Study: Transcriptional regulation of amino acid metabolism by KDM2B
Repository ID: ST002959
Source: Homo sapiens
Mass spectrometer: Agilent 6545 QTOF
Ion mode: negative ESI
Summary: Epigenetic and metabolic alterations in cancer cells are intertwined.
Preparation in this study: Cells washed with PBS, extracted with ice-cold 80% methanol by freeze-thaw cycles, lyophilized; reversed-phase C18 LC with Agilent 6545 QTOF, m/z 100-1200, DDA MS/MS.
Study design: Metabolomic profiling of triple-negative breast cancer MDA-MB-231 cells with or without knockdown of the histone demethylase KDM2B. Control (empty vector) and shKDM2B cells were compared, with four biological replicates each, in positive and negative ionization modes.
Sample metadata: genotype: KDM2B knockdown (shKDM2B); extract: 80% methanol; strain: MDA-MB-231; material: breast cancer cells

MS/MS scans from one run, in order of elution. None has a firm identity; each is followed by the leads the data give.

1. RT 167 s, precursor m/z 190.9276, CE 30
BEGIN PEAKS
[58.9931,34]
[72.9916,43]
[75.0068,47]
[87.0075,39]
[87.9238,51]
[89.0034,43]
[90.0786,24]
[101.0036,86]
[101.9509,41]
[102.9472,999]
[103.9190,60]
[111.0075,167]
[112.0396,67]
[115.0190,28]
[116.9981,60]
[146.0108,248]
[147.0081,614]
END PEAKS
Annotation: Reads as inorganic or metal-containing ion. This scan alone may not settle the call.

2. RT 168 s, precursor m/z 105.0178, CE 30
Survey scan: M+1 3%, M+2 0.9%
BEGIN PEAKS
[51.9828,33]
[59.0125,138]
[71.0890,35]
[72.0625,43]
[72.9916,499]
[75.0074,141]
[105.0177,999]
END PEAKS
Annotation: Precursor loses CH2O to 75.0074, CH4O to 72.9916, CH2O2 to 59.0125.

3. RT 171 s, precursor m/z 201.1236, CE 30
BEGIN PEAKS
[88.0388,634] C3H6NO2- loss of C6H11NO
[101.0045,26]
[127.8683,30]
[130.0856,999] C6H12NO2- loss of C3H5NO
[157.1328,202] C8H17N2O- loss of CO2
[157.8621,29]
[159.8600,38]
[163.8379,28]
[164.8351,411]
[166.8323,118]
[201.1241,983] precursor
END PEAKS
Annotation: Likely formula C9H18N2O3 ([M-H]-, ion C9H17N2O3-). This scan alone may not settle the call.
